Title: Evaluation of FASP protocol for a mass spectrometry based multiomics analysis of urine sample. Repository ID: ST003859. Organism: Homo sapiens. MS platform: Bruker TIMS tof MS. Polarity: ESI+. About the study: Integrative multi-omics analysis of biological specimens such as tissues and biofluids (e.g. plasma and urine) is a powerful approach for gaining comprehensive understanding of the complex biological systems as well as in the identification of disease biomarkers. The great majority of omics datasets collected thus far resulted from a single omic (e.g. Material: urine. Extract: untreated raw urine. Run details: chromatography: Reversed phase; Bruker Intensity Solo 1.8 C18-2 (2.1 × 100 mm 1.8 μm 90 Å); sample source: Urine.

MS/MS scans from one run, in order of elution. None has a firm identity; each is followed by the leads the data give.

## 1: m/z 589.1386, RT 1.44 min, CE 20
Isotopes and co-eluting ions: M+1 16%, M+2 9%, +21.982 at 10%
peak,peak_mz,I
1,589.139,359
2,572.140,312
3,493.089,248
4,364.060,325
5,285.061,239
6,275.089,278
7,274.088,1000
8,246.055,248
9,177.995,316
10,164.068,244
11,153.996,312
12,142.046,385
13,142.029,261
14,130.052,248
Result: No confident formula. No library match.

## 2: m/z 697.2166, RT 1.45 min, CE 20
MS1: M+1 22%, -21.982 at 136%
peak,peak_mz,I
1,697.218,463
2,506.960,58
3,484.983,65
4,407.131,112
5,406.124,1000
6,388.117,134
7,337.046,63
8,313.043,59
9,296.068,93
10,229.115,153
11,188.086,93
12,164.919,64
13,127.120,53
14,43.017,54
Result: C25H42N2NaO19+; most likely C25H42N2O19 as [M+Na]+. No structure assigned. Class: Organooxygen compounds.
Peaks:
  697.218 = C25H42N2NaO19+ (precursor)
  388.117 = C14H23NNaO10+
  43.017 = C2H3O+
Candidates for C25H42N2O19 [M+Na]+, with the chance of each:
  6'-SLN, CC(=O)NC1C(O)OC(CO)C(OC2OC(COC3(C(=O)O)CC(O)C(NC(C)=O)C(C(O)C(O)CO)O3)C(O)C(O)C2O)C1O: 0.10
  CC(=O)NC(C=O)C(O)C(OC1OC(COC2(C(=O)O)CC(O)C(NC(C)=O)C(C(O)C(O)CO)O2)C(O)C(O)C1O)C(O)CO: 0.08
  3'-SLN, CC(=O)NC1C(O)OC(CO)C(OC2OC(CO)C(O)C(OC3(C(=O)O)CC(O)C(NC(C)=O)C(C(O)C(O)CO)O3)C2O)C1O: 0.07
  beta-Galp-(1->3)-[beta-Neup5Ac-(2->6)]-GalpNAc, CC(=O)NC1C(O)CC(OCC2OC(O)C(NC(C)=O)C(OC3OC(CO)C(O)C(O)C3O)C2O)(C(=O)O)OC1C(O)C(O)CO: 0.04
  CC(=O)NC1C(O)CC(OCC2OC(OC3C(O)C(CO)OC(O)C3NC(C)=O)C(O)C(O)C2O)(C(=O)O)OC1C(O)C(O)CO: 0.04
  not listed: 0.67

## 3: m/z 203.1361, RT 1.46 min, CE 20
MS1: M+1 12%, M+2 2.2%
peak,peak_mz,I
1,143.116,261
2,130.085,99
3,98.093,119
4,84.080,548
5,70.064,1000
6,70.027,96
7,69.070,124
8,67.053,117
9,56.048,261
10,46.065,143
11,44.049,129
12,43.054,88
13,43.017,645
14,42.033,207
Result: C9H19N2O3+; most likely C9H18N2O3 as [M+H]+. No structure assigned. Class: Carboxylic acids and derivatives. A better scan would help confirm this.
Peaks:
  143.116 = C7H15N2O+ (C2H4O2 lost)
  130.085 = C6H12NO2+ (C3H7NO lost)
  84.080 = C5H10N+
  70.064 = C4H8N+
  70.027 = C3H4NO+
  69.070 = C5H9+
  67.053 = C5H7+
  56.048 = C3H6N+
  46.065 = C2H8N+
  44.049 = C2H6N+
  43.054 = C3H7+
  43.017 = C2H3O+
  42.033 = C2H4N+
Candidates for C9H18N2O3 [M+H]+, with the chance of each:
  N2-acetyl,N6-methyllysine, CNCCCCC(NC(C)=O)C(=O)O: 0.19
  not listed: 0.81

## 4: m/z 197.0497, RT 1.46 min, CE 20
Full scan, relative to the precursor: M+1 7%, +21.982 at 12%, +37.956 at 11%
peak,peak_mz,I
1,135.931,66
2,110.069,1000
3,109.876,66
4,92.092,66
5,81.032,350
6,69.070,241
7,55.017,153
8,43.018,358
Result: Low-mass fragments fit 69.070 C5H9+, 43.018 C2H3O+. No confident formula. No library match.

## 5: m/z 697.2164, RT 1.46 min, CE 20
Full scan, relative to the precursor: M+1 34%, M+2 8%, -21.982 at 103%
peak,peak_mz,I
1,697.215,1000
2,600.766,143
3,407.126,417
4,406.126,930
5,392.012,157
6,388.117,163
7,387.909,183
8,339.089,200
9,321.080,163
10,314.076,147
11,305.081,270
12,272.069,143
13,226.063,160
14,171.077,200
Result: C25H42N2NaO19+; most likely C25H42N2O19 as [M+Na]+. No structure assigned. A better scan would help confirm this.
Peaks:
  406.126 = C14H25NNaO11+
  392.012 = C5H14NO19+
  388.117 = C14H23NNaO10+
Candidates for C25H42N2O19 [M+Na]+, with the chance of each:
  Adgggg, CC(=O)NC1C(O)CC(OC2C(O)C(CO)OC(OC3C(O)C(CO)OC(O)C3NC(C)=O)C2O)(C(=O)O)OC1C(O)C(O)CO: 0.13
  CC(=O)NC(C=O)C(O)C(OC1OC(COC2(C(=O)O)CC(O)C(NC(C)=O)C(C(O)C(O)CO)O2)C(O)C(O)C1O)C(O)CO: 0.10
  3-Sialyl-N-acetyllactosamine, CC(=O)NC1OC(CO)C(OC2OC(CO)C(O)C(OC3(C(=O)O)CC(O)C(NC(C)=O)C(C(O)C(O)CO)O3)C2O)C(O)C1O: 0.07
  CC(=O)NC(C=O)C(O)C(OC1OC(CO)C(O)C(OC2(C(=O)O)CC(O)C(NC(C)=O)C(C(O)C(O)CO)O2)C1O)C(O)CO: 0.07
  not listed: 0.63

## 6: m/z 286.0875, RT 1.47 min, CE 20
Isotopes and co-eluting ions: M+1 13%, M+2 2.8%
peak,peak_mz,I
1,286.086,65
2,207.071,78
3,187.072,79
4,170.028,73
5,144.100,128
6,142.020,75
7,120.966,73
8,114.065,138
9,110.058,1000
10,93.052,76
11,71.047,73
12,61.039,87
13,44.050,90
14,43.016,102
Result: Ion formula probably C12H16NO7+. A better scan would help confirm this.
Peaks:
  170.028 = C3H8NO7+
  110.058 = C6H8NO+
  71.047 = C4H7O+
  44.050 = C2H6N+
  43.016 = C2H3O+
Candidates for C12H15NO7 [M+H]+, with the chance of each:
  Nc1ccc(OC2OC(C(=O)O)C(O)C(O)C2O)cc1: 0.15
  Nc1ccccc1OC1OC(C(=O)O)C(O)C(O)C1O: 0.09
  6-(3-aminophenoxy)-3,4,5-trihydroxyoxane-2-carboxylic acid, Nc1cccc(OC2OC(C(=O)O)C(O)C(O)C2O)c1: 0.04
  not listed: 0.72

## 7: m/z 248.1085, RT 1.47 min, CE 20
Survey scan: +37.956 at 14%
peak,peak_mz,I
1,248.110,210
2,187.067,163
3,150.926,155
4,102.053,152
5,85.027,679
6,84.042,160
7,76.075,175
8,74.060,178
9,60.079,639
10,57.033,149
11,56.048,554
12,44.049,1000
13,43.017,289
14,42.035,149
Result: Ion formula probably C10H18NO6+. A better scan would help confirm this.
Peaks:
  248.110 = C10H18NO6+ (precursor)
  102.053 = C4H8NO2+
  85.027 = C4H5O2+
  84.042 = C4H6NO+
  76.075 = C3H10NO+
  74.060 = C3H8NO+
  60.079 = C3H10N+
  57.033 = C3H5O+
  56.048 = C3H6N+
  44.049 = C2H6N+
  43.017 = C2H3O+
  42.035 = C2H4N+

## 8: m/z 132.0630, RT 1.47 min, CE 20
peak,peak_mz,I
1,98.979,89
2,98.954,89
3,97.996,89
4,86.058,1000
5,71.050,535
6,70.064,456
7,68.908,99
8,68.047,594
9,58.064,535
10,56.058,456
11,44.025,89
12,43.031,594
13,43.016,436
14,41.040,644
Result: Composition C5H10NO3+; not identified further. A better scan would help confirm this.
Peaks:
  86.058 = C4H8NO+ (CH2O2 lost)
  71.050 = C4H7O+ (CH3NO2 lost)
  70.064 = C4H8N+ (CH2O3 lost)
  58.064 = C3H8N+ (C2H2O3 lost)
  43.016 = C2H3O+ (C3H7NO2 lost)
  41.040 = C3H5+ (C2H5NO3 lost)
Candidates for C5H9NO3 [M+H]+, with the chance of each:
  4-hydroxyproline, O=C(O)C1CC(O)CN1: 0.16
  not listed: 0.84

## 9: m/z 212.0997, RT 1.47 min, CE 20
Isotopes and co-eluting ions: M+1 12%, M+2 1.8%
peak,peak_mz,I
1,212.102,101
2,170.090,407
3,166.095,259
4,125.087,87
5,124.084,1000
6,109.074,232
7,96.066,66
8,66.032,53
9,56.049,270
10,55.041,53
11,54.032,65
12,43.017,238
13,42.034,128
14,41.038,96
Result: C9H14N3O3+; most likely C9H13N3O3 as [M+H]+. No structure assigned. Class: Carboxylic acids and derivatives.
Peaks:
  212.102 = C9H14N3O3+ (precursor)
  170.090 = C7H12N3O2+ (C2H2O lost)
  166.095 = C8H12N3O+ (CH2O2 lost)
  109.074 = C6H9N2+
  66.032 = C4H4N+
  56.049 = C3H6N+
  54.032 = C3H4N+
  43.017 = C2H3O+
  42.034 = C2H4N+
  41.038 = C3H5+
Candidates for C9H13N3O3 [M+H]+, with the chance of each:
  N-Acetyl-1-methyl-histidine, CC(=O)NC(Cc1cn(C)cn1)C(=O)O: 0.33
  N-Acetyl-3-methylhistidine, CC(=O)NC(Cc1cncn1C)C(=O)O: 0.04
  not listed: 0.63

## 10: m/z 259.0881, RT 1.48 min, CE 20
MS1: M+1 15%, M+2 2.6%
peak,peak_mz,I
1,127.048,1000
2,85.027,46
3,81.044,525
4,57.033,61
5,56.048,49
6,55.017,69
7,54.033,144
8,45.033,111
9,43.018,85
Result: C10H15N2O6+; most likely C10H14N2O6 as [M+H]+. No structure assigned. Class: Pyrimidine nucleosides.
Peaks:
  127.048 = C5H7N2O2+
  85.027 = C4H5O2+
  81.044 = C4H5N2+
  57.033 = C3H5O+
  56.048 = C3H6N+
  55.017 = C3H3O+
  54.033 = C3H4N+
  45.033 = C2H5O+
  43.018 = C2H3O+
Candidates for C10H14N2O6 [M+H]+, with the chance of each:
  Imidazoleacetic acid riboside, O=C(O)Cc1cn(C2OC(CO)C(O)C2O)cn1: 0.12
  O=C(O)Cc1cncn1C1OC(CO)C(O)C1O: 0.03
  not listed: 0.85

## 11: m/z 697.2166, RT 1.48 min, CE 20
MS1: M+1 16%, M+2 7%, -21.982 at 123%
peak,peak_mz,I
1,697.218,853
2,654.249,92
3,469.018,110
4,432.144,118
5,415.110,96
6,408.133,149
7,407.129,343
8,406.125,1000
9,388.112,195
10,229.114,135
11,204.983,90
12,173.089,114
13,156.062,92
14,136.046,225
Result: C25H42N2NaO19+; most likely C25H42N2O19 as [M+Na]+. No structure assigned. A better scan would help confirm this.
Peaks:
  697.218 = C25H42N2NaO19+ (precursor)
  469.018 = C11H14N2NaO17+
  406.125 = C14H25NNaO11+
  229.114 = C8H18N2NaO4+
  173.089 = C5H14N2NaO3+
  156.062 = C5H11NNaO3+
Candidates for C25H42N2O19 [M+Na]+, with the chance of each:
  Adgggg, CC(=O)NC1C(O)CC(OC2C(O)C(CO)OC(OC3C(O)C(CO)OC(O)C3NC(C)=O)C2O)(C(=O)O)OC1C(O)C(O)CO: 0.13
  CC(=O)NC(C=O)C(O)C(OC1OC(COC2(C(=O)O)CC(O)C(NC(C)=O)C(C(O)C(O)CO)O2)C(O)C(O)C1O)C(O)CO: 0.10
  3-Sialyl-N-acetyllactosamine, CC(=O)NC1OC(CO)C(OC2OC(CO)C(O)C(OC3(C(=O)O)CC(O)C(NC(C)=O)C(C(O)C(O)CO)O3)C2O)C(O)C1O: 0.07
  CC(=O)NC(C=O)C(O)C(OC1OC(CO)C(O)C(OC2(C(=O)O)CC(O)C(NC(C)=O)C(C(O)C(O)CO)O2)C1O)C(O)CO: 0.07
  not listed: 0.63

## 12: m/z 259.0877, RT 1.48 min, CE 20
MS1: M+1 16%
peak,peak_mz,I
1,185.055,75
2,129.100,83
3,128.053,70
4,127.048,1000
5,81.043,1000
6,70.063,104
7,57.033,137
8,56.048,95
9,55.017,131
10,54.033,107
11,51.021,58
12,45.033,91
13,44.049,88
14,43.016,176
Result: C10H15N2O6+; most likely C10H14N2O6 as [M+H]+. No structure assigned. Class: Pyrimidine nucleosides.
Peaks:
  185.055 = C7H9N2O4+ (C3H6O2 lost)
  129.100 = C6H13N2O+
  127.048 = C5H7N2O2+
  81.043 = C4H5N2+
  70.063 = C4H8N+
  57.033 = C3H5O+
  56.048 = C3H6N+
  55.017 = C3H3O+
  54.033 = C3H4N+
  51.021 = C4H3+
  45.033 = C2H5O+
  44.049 = C2H6N+
  43.016 = C2H3O+
Candidates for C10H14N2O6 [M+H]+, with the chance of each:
  Imidazoleacetic acid riboside, O=C(O)Cc1cn(C2OC(CO)C(O)C2O)cn1: 0.12
  O=C(O)Cc1cncn1C1OC(CO)C(O)C1O: 0.03
  not listed: 0.85

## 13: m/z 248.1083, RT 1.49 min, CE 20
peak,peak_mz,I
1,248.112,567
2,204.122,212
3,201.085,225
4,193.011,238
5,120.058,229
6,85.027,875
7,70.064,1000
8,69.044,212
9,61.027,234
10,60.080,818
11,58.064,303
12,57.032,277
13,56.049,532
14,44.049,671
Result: Ion formula probably C10H18NO6+. A better scan would help confirm this.
Peaks:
  248.112 = C10H18NO6+ (precursor)
  204.122 = C9H18NO4+ (CO2 lost)
  85.027 = C4H5O2+
  70.064 = C4H8N+
  61.027 = C2H5O2+
  60.080 = C3H10N+
  58.064 = C3H8N+
  57.032 = C3H5O+
  56.049 = C3H6N+
  44.049 = C2H6N+

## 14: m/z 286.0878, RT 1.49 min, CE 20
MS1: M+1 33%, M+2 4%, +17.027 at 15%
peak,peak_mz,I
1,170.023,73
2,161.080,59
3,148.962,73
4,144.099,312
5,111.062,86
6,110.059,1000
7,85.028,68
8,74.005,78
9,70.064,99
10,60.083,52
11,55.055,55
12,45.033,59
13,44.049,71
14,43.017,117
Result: Losses from the precursor: C6H8O6 to 110.059. Low-mass fragments fit 70.064 C4H8N+, 55.055 C4H7+, 45.033 C2H5O+, 44.049 C2H6N+, 43.017 C2H3O+. No confident formula. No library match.

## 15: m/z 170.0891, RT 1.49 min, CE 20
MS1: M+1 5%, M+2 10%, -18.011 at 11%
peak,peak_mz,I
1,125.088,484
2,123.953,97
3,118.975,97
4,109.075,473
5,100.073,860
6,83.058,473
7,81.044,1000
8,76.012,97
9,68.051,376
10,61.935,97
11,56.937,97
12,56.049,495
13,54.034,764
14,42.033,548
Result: Low-mass fragments fit 56.049 C3H6N+, 42.033 C2H4N+. No confident formula. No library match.

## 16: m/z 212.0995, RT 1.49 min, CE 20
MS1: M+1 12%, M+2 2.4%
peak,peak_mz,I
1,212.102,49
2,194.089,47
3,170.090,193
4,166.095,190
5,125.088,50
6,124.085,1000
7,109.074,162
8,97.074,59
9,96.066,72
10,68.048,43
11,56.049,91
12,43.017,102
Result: Tentatively N-Acetyl-1-methyl-histidine, CC(=O)NC(Cc1cn(C)cn1)C(=O)O (C9H13N3O3, [M+H]+). Class: Carboxylic acids and derivatives.
Peaks:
  212.102 = C9H14N3O3+ (precursor)
  170.090 = C7H12N3O2+ (C2H2O lost)
  166.095 = C8H12N3O+ (CH2O2 lost)
  124.085 = C6H10N3+ (C3H4O3 lost)
  109.074 = C6H9N2+
  97.074 = C5H9N2+
  68.048 = C4H6N+
  56.049 = C3H6N+
  43.017 = C2H3O+
Candidates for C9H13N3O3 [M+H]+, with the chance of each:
  N-Acetyl-1-methyl-histidine, CC(=O)NC(Cc1cn(C)cn1)C(=O)O: 0.51
  N-Acetyl-3-methylhistidine, CC(=O)NC(Cc1cncn1C)C(=O)O: 0.05
  not listed: 0.44

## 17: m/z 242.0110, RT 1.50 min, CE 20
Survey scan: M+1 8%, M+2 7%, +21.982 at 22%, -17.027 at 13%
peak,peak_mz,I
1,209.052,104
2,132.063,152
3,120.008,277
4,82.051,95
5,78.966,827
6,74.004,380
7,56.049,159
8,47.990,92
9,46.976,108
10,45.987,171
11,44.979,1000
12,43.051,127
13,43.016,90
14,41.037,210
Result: C6H12NO5S2+; most likely C6H11NO5S2 as [M+H]+. No structure assigned. A better scan would help confirm this.
Peaks:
  78.966 = CH3S2+
  74.004 = C2H4NS+
  56.049 = C3H6N+
  44.979 = CHS+
  43.016 = C2H3O+
  41.037 = C3H5+
Candidates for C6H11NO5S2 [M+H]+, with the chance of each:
  3-Mercaptolactate-cysteine disulfide, NC(CSSCC(O)C(=O)O)C(=O)O: 0.27
  not listed: 0.73

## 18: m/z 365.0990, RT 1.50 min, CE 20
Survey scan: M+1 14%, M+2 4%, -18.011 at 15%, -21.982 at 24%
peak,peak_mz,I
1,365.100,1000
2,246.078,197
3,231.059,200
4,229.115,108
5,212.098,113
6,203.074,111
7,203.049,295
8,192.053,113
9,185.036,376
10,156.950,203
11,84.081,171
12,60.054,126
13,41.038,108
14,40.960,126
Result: Losses from the precursor: C6H10O5 to 203.049, C6H12O6 to 185.036. Low-mass fragments fit 84.081 C5H10N+, 41.038 C3H5+. Possible markers: 84.081 (lysine or pipecolate immonium). No confident formula. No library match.

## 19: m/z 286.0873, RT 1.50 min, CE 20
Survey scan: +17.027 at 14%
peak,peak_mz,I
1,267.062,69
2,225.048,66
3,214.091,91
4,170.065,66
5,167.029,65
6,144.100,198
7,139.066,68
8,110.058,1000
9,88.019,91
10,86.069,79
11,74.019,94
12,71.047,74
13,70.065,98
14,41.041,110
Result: Ion formula probably C12H16NO7+. A better scan would help confirm this.
Peaks:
  170.065 = C4H12NO6+
  110.058 = C6H8NO+
  71.047 = C4H7O+
  70.065 = C4H8N+
Candidates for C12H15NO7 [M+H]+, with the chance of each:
  Nc1ccc(OC2OC(C(=O)O)C(O)C(O)C2O)cc1: 0.15
  Nc1ccccc1OC1OC(C(=O)O)C(O)C(O)C1O: 0.09
  6-(3-aminophenoxy)-3,4,5-trihydroxyoxane-2-carboxylic acid, Nc1cccc(OC2OC(C(=O)O)C(O)C(O)C2O)c1: 0.04
  not listed: 0.72

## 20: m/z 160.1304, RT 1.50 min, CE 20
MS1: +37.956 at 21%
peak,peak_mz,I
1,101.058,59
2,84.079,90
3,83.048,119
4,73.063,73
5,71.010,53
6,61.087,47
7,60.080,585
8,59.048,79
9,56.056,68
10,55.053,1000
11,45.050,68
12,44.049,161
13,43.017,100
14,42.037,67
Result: Ion formula probably C8H18NO2+.
Peaks:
  101.058 = C5H9O2+ (C3H9N lost)
  84.079 = C5H10N+ (C3H8O2 lost)
  83.048 = C5H7O+ (C3H11NO lost)
  73.063 = C4H9O+ (C4H9NO lost)
  60.080 = C3H10N+
  59.048 = C3H7O+
  55.053 = C4H7+
  44.049 = C2H6N+
  43.017 = C2H3O+

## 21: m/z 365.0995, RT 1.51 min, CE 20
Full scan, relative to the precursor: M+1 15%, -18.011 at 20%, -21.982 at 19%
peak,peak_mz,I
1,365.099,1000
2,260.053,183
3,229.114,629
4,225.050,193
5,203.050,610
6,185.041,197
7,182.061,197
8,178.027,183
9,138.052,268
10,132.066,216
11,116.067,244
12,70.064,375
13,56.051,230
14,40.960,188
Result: Losses from the precursor: C6H10O5 to 203.050. Low-mass fragments fit 70.064 C4H8N+, 56.051 C3H6N+. Possible markers: 70.064 (proline immonium). Formula candidates: C13H21N2O8S+ 0.15. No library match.

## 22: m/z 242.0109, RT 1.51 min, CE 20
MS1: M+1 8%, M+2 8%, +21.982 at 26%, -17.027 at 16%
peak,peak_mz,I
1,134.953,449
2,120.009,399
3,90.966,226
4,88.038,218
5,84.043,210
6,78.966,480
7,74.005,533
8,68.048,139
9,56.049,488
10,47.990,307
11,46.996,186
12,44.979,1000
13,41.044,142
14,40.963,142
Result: C6H12NO5S2+; most likely C6H11NO5S2 as [M+H]+. No structure assigned. A better scan would help confirm this.
Peaks:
  90.966 = C2H3S2+
  88.038 = C3H6NO2+
  84.043 = C4H6NO+
  78.966 = CH3S2+
  74.005 = C2H4NS+
  68.048 = C4H6N+
  56.049 = C3H6N+
  46.996 = CH3S+
  44.979 = CHS+
Candidates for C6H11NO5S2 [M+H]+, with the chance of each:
  3-Mercaptolactate-cysteine disulfide, NC(CSSCC(O)C(=O)O)C(=O)O: 0.24
  not listed: 0.76

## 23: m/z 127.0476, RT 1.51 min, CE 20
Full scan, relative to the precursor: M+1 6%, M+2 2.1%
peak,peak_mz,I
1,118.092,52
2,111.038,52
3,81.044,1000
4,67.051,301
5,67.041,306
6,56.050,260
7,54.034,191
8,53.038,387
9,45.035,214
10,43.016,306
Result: Losses from the precursor: CH2O2 to 81.044. Low-mass fragments fit 56.050 C3H6N+, 43.016 C2H3O+. No confident formula. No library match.

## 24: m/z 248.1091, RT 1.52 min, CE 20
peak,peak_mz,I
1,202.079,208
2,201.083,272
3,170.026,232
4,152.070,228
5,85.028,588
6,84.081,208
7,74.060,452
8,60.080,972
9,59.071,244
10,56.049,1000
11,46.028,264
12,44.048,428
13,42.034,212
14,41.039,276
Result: Ion formula probably C10H18NO6+. A better scan would help confirm this.
Peaks:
  152.070 = C8H10NO2+ (C2H8O4 lost)
  85.028 = C4H5O2+
  84.081 = C5H10N+
  74.060 = C3H8NO+
  60.080 = C3H10N+
  56.049 = C3H6N+
  46.028 = CH4NO+
  44.048 = C2H6N+
  42.034 = C2H4N+
  41.039 = C3H5+

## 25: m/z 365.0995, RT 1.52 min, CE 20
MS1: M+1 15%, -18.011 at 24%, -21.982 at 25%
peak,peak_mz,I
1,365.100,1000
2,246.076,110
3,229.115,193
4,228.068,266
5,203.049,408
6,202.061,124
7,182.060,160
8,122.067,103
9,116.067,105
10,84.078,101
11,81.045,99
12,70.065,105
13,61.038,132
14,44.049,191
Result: Losses from the precursor: C6H10O5 to 203.049. Low-mass fragments fit 81.045 C4H5N2+, 70.065 C4H8N+, 44.049 C2H6N+. Possible markers: 70.065 (proline immonium). No confident formula. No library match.

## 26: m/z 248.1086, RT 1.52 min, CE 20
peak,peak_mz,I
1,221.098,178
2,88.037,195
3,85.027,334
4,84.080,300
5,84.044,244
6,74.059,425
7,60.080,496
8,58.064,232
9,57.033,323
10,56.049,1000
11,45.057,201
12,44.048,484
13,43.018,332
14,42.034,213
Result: Ion formula probably C10H18NO6+. A better scan would help confirm this.
Peaks:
  85.027 = C4H5O2+
  84.080 = C5H10N+
  84.044 = C4H6NO+
  74.059 = C3H8NO+
  60.080 = C3H10N+
  58.064 = C3H8N+
  57.033 = C3H5O+
  56.049 = C3H6N+
  44.048 = C2H6N+
  43.018 = C2H3O+
  42.034 = C2H4N+

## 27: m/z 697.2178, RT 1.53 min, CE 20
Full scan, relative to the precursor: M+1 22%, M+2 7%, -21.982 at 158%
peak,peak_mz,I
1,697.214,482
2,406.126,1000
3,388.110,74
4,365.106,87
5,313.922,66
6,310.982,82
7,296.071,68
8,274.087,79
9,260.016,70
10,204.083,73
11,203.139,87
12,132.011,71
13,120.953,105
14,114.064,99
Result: Ion formula probably C25H42N2NaO19+.
Peaks:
  406.126 = C14H25NNaO11+
  204.083 = C6H15NNaO5+

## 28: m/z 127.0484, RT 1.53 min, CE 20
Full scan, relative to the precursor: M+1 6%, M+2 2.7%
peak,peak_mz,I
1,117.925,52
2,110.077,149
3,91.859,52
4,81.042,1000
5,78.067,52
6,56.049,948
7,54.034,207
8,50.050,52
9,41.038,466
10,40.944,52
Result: Ion formula probably C5H7N2O2+.
Peaks:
  81.042 = C4H5N2+ (CH2O2 lost)
  56.049 = C3H6N+ (C2HNO2 lost)
  54.034 = C3H4N+ (C2H3NO2 lost)
  41.038 = C3H5+ (C2H2N2O2 lost)
Candidates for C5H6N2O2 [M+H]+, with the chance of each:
  4-imidazoleacetic acid, O=C(O)Cc1cnc[nH]1: 0.30
  not listed: 0.70

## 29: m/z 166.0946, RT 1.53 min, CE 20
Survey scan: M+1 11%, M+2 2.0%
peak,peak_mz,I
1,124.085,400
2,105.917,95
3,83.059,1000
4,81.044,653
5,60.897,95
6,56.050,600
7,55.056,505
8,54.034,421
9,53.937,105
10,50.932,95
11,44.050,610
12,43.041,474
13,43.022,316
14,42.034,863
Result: Ion formula probably C8H12N3O+. A better scan would help confirm this.
Peaks:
  124.085 = C6H10N3+ (C2H2O lost)
  83.059 = C4H7N2+ (C4H5NO lost)
  81.044 = C4H5N2+ (C4H7NO lost)
  56.050 = C3H6N+
  54.034 = C3H4N+
  44.050 = C2H6N+
  42.034 = C2H4N+
